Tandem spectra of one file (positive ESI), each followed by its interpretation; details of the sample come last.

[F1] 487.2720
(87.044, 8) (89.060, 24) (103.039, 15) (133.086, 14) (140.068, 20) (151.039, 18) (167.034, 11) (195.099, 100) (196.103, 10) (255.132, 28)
By mass alone: 103.039 C4H7O3+, 89.060 C4H9O2+, 87.044 C4H7O2+. Retention time: 2.0 min.

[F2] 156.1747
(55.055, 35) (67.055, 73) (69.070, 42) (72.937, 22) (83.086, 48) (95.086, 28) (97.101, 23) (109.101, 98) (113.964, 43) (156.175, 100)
Composition C10H22N+; not identified further. Retention time: 3.2 min.

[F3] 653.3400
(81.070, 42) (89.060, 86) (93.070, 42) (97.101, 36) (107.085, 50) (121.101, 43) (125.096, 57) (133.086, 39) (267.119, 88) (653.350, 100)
By mass alone: 121.101 C9H13+, 107.085 C8H11+, 97.101 C7H13+, 93.070 C7H9+, 89.060 C4H9O2+, 81.070 C6H9+. Retention time: 3.6 min.

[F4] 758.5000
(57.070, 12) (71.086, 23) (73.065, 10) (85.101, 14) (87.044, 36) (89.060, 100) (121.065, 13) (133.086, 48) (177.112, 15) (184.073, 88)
By mass alone: 89.060 C4H9O2+, 87.044 C4H7O2+, 85.101 C6H13+, 73.065 C4H9O+, 71.086 C5H11+, 57.070 C4H9+. Retention time: 4.3 min.

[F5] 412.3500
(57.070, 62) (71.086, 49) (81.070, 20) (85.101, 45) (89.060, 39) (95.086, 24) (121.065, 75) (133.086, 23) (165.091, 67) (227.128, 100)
By mass alone: 133.086 C6H13O3+, 95.086 C7H11+, 89.060 C4H9O2+, 85.101 C6H13+, 81.070 C6H9+, 71.086 C5H11+, 57.070 C4H9+. Retention time: 5.1 min.

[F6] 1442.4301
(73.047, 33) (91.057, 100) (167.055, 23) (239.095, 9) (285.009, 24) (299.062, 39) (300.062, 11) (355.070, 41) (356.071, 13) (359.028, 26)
Likely siloxane background ion. Retention time: 6.8 min.

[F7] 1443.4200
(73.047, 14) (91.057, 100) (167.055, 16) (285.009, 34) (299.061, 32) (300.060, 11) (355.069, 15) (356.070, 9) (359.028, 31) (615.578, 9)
Likely siloxane background ion. Retention time: 7.1 min.

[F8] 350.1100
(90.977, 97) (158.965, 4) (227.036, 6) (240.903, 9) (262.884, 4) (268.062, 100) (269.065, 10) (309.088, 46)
Not annotated. Retention time: 7.7 min.

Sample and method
Organism: Homo sapiens
Mass spectrometer: Q Exactive
Time: day 0
Material: feces
Extract: ethanol-water (9:1)
Method: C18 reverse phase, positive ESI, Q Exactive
Tags: SEED, untargeted metabolomics, fecal
